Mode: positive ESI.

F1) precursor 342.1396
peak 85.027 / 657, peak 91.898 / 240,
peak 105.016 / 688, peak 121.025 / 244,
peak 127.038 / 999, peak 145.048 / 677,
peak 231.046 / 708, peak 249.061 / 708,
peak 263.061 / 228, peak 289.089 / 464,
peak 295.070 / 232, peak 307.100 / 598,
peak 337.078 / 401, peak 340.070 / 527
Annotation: Ion formula probably C12H24NO10+. A better scan would help confirm this. Much of the strong signal is not assigned to this ion. Elutes at 1.1 min.

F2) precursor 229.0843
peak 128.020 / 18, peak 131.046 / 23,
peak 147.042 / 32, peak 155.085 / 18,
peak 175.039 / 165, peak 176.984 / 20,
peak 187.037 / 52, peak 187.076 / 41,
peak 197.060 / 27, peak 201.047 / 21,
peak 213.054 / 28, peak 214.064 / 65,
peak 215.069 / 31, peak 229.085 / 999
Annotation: Ion C14H13O3+, likely [M+H]+ of C14H12O3; structure open. A better scan would help confirm this. Elutes at 1.2 min.
Structure candidates for C14H12O3 [M+H]+, most likely first: Seselin, CC1(C)C=Cc2c(ccc3ccc(=O)oc23)O1: 17%; Xanthyletin, CC1(C)C=Cc2cc3ccc(=O)oc3cc2O1: 10%; none of these: 73%
Annotated peaks: 155.085: C12H11+ (loss of C2H2O3); 175.039: C10H7O3+ (loss of C4H6); 187.076: C12H11O2+ (loss of C2H2O); 197.060: C13H9O2+ (loss of CH4O); 213.054: C13H9O3+ (loss of CH4); 229.085: precursor

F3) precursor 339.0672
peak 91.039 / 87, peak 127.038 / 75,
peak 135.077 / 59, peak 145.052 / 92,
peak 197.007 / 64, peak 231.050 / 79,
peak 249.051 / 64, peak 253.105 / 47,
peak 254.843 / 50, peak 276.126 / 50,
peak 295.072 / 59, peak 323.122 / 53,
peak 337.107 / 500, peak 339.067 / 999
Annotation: Ion formula probably C13H16NaO9+. This ion alone may not settle the call. Elutes at 1.1 min.

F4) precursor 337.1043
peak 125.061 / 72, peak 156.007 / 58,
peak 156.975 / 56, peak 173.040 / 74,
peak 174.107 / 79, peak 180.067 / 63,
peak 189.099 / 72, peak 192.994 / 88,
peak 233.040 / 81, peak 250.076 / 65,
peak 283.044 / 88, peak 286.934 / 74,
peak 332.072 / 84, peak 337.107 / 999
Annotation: Ion formula probably C18H18NaO5+. This ion alone may not settle the call. Elutes at 0.9 min.

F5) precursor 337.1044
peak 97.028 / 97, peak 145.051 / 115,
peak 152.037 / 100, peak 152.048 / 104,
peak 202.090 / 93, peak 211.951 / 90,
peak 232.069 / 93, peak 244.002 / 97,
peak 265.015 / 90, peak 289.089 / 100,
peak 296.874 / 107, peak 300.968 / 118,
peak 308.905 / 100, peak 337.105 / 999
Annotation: Ion formula probably C18H18NaO5+. This ion alone may not settle the call. Elutes at 1.0 min.

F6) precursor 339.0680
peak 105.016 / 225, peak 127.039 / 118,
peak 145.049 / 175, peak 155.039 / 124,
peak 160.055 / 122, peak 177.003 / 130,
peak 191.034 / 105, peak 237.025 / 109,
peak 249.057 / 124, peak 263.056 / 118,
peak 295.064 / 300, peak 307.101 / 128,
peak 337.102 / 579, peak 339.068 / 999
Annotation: Ion formula probably C13H16NaO9+. This ion alone may not settle the call. Elutes at 1.1 min.

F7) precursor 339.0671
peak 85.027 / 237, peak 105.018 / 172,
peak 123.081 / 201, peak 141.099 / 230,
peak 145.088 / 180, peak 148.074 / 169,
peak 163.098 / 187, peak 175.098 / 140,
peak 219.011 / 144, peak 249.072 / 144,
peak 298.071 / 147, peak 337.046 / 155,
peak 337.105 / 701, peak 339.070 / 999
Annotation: Ion formula probably C13H16NaO9+. This ion alone may not settle the call. Elutes at 1.1 min.

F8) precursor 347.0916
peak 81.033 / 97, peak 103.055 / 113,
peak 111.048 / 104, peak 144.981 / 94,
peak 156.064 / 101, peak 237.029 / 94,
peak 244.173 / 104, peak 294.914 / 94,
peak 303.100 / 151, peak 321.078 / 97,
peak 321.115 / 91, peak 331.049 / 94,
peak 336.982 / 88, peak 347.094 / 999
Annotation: Losses from the precursor: CO2 to 303.100. Small ions: 103.055 C8H7+. Elutes at 0.9 min.

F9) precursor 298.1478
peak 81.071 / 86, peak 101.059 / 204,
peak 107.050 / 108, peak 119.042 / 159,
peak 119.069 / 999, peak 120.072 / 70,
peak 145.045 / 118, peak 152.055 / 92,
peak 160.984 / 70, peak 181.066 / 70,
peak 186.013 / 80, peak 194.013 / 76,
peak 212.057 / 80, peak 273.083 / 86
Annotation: Small ions: 119.069 C5H11O3+, 81.071 C6H9+. Elutes at 1.0 min.

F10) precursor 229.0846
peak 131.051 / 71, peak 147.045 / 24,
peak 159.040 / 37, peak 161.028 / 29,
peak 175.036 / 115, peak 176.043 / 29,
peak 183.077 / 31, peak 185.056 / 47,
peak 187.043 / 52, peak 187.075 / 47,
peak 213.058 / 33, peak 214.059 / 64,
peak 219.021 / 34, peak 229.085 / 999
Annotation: Ion formula probably C14H13O3+. Elutes at 1.3 min.

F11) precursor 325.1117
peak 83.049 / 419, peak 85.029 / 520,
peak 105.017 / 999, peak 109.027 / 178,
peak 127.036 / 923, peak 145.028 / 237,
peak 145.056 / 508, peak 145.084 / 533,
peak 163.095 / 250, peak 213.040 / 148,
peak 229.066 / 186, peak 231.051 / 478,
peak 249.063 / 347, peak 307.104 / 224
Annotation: Ion formula probably C12H21O10+. Much of the strong signal is not assigned to this ion. Elutes at 1.1 min.

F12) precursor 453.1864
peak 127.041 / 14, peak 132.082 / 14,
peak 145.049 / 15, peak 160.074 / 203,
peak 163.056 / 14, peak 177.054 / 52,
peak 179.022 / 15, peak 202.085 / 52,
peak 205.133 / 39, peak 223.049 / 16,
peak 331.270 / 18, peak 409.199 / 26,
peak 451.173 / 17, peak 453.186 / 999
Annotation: Ion C21H29N2O9+, likely [M+H]+ of C21H28N2O9; structure open. A better scan would help confirm this. Elutes at 1.4 min.
Structure candidates for C21H28N2O9 [M+H]+, most likely first: CN(C)CCc1c[nH]c2ccc(OC3OC(COC(=O)CC(=O)O)C(O)C(O)C3O)cc12 (in silico): 10%; CN(C)CCc1c[nH]c2cccc(OC3OC(COC(=O)CC(=O)O)C(O)C(O)C3O)c12 (in silico): 5%; none of these: 85%
Annotated peaks: 132.082: C9H10N+; 145.049: C6H9O4+; 177.054: C10H9O3+; 202.085: C12H12NO2+; 205.133: C12H17N2O+; 223.049: C13H7N2O2+; 409.199: C20H29N2O7+ (loss of CO2); 453.186: precursor

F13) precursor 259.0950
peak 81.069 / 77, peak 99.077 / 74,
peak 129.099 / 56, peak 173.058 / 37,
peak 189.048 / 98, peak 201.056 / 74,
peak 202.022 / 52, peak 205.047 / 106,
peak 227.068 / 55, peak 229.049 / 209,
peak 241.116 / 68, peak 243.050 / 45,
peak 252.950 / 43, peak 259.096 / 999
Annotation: Losses from the precursor: CH4O to 227.068. Elutes at 1.3 min.

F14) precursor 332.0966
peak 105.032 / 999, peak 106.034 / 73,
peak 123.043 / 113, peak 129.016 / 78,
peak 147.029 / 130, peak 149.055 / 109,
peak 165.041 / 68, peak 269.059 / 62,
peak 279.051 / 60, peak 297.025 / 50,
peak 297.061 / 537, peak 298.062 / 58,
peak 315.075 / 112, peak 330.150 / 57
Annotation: Ion formula C13H18NO9+; adduct and structure open. A better scan would help confirm this. Much of the strong signal is not assigned to this ion. Elutes at 1.2 min.

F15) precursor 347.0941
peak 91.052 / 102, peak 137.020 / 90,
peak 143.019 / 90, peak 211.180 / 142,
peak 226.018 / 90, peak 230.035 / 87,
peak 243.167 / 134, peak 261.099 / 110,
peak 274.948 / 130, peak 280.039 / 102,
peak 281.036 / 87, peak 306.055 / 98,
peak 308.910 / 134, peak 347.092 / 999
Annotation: Ion formula probably C12H20NaO10+. This ion alone may not settle the call. Elutes at 1.0 min.

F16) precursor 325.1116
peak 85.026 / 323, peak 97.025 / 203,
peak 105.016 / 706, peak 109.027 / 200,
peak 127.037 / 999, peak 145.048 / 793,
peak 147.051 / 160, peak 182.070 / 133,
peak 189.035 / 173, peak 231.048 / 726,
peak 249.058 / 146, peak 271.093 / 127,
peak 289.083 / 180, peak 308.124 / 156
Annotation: Ion formula C12H21O10+; adduct and structure open. Much of the strong signal is not assigned to this ion. Elutes at 1.1 min.

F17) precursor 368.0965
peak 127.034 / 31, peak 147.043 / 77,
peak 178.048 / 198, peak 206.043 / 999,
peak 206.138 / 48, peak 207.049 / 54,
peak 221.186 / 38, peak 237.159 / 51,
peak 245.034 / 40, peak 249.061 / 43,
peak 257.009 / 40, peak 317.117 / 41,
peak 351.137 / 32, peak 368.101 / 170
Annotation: Ion C16H18NO9+, likely [M+H]+ of C16H17NO9; structure open. A better scan would help confirm this. Elutes at 1.3 min.
Structure candidates for C16H17NO9 [M+H]+, most likely first: Xanthurenate-8-O-glucoside, O=C(O)c1cc(O)c2cccc(OC3OC(CO)C(O)C(O)C3O)c2n1: 17%; O=C(O)c1cc(OC2OC(CO)C(O)C(O)C2O)c2cccc(O)c2n1: 3%; none of these: 80%
Annotated peaks: 147.043: C9H7O2+; 206.043: C10H8NO4+ (loss of C6H10O5); 249.061: C9H13O8+ (loss of C7H5NO); 368.101: precursor

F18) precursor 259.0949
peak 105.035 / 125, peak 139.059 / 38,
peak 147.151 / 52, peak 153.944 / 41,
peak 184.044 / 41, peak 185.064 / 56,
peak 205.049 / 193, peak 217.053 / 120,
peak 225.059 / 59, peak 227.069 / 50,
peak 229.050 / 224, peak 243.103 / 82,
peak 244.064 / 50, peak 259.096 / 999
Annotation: Ion formula C15H15O4+; adduct and structure open. A better scan would help confirm this. Elutes at 1.2 min.

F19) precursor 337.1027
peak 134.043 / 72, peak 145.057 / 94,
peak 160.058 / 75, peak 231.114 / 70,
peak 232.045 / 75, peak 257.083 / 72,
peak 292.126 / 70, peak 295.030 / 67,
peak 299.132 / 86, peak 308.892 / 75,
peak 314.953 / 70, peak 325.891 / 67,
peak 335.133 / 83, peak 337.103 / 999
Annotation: Ion formula probably C18H18NaO5+. This ion alone may not settle the call. Elutes at 0.9 min.

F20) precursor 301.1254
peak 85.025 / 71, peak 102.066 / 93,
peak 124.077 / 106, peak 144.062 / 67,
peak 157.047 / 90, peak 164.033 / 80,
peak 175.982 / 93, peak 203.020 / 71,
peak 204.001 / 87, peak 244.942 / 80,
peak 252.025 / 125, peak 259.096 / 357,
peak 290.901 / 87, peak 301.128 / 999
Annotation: Ion formula probably C14H21O7+. A better scan would help confirm this. Elutes at 1.0 min.

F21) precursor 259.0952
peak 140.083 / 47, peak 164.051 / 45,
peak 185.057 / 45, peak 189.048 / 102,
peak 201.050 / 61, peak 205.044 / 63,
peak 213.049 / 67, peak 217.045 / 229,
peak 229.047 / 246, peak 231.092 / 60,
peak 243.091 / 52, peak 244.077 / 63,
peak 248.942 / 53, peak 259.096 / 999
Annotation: Ion formula C15H15O4+; adduct and structure open. A better scan would help confirm this. Elutes at 1.1 min.

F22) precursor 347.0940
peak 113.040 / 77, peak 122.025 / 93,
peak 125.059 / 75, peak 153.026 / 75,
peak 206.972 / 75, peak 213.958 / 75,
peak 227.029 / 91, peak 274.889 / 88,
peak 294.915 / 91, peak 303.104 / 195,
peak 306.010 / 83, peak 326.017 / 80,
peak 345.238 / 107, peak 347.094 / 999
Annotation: Ion formula probably C12H20NaO10+. This ion alone may not settle the call. Elutes at 1.0 min.

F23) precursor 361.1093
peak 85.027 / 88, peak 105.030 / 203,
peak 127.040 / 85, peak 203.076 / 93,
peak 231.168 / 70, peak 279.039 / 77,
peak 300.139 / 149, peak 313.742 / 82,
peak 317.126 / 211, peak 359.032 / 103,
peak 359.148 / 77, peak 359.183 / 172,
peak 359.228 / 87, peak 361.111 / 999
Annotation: No confident match or formula. Elutes at 1.4 min.

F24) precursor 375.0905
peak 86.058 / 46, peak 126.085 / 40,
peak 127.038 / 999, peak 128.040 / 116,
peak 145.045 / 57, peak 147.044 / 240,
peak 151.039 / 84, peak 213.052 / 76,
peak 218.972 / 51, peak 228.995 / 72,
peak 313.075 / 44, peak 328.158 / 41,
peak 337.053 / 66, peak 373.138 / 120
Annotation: Ion C15H19O11+, likely [M+H]+ of C15H18O11; structure open. A better scan would help confirm this. Elutes at 1.1 min.
Annotated peaks: 127.038: C6H7O3+; 147.044: C9H7O2+; 151.039: C8H7O3+

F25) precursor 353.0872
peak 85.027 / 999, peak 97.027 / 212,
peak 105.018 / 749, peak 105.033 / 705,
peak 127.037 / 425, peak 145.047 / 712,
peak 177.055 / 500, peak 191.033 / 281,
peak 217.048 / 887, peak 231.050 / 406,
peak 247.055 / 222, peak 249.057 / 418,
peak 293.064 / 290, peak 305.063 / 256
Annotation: Ion formula probably C16H17O9+. Elutes at 1.3 min.
Annotated peaks: 85.027: C4H5O2+; 97.027: C5H5O2+; 105.018: C3H5O4+; 105.033: C7H5O+; 177.055: C10H9O3+ (loss of C6H8O6); 191.033: C10H7O4+ (loss of C6H10O5); 217.048: C12H9O4+ (loss of C4H8O5); 231.050: C9H11O7+ (loss of C7H6O2); 293.064: C14H13O7+ (loss of C2H4O2); 305.063: C15H13O7+ (loss of CH4O2)

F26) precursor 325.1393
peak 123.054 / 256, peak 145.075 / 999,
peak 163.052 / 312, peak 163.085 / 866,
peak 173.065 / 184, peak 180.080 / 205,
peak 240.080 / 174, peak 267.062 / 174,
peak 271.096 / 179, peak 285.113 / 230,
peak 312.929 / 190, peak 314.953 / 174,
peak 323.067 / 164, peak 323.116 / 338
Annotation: Losses from the precursor: C6H10O5 to 163.085, C6H12O6 to 145.075. Elutes at 0.9 min.

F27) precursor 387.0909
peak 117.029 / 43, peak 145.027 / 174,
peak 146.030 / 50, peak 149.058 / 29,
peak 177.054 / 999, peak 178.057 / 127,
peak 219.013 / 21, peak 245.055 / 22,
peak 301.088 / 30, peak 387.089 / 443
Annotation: [M+H]+ of C16H18O11; best candidate, uncertain: O-Feruloylgalactaric acid, COc1cc(C=CC(=O)OC(C(=O)O)C(O)C(O)C(O)C(=O)O)ccc1O. This ion alone may not settle the call. Elutes at 1.4 min.
Annotated peaks: 145.027: C9H5O2+; 177.054: C10H9O3+; 387.089: precursor

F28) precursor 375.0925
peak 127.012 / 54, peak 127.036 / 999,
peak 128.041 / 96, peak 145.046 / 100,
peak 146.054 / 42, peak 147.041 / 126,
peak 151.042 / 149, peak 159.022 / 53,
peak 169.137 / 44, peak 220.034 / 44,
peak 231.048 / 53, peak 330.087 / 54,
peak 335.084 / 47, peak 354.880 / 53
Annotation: Ion formula probably C15H19O11+. A better scan would help confirm this. Much of the strong signal is not assigned to this ion. Elutes at 1.1 min.

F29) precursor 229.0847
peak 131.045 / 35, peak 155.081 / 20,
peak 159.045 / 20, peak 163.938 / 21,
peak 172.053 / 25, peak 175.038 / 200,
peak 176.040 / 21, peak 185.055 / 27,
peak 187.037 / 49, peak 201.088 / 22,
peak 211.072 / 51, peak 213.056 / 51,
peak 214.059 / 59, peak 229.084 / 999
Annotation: Ion C14H13O3+, likely [M+H]+ of C14H12O3; structure open. A better scan would help confirm this. Elutes at 1.2 min.
Structure candidates for C14H12O3 [M+H]+, most likely first: Seselin, CC1(C)C=Cc2c(ccc3ccc(=O)oc23)O1: 8%; angenomalin, C=C(C)C1Cc2c(ccc3ccc(=O)oc23)O1: 7%; none of these: 85%
Annotated peaks: 159.045: C10H7O2+ (loss of C4H6O); 175.038: C10H7O3+ (loss of C4H6); 187.037: C11H7O3+ (loss of C3H6); 213.056: C13H9O3+ (loss of CH4); 229.084: precursor

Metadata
Organism: Citrus sinensis
Acquired on: maXis 4G
Preparation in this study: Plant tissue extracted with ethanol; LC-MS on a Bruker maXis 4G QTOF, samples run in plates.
Sample metadata: health: Sick; genotype: rootstock: Sour Orange; strain: Parson Brown; material: Leaf; hlb disease rating: 3.5
Data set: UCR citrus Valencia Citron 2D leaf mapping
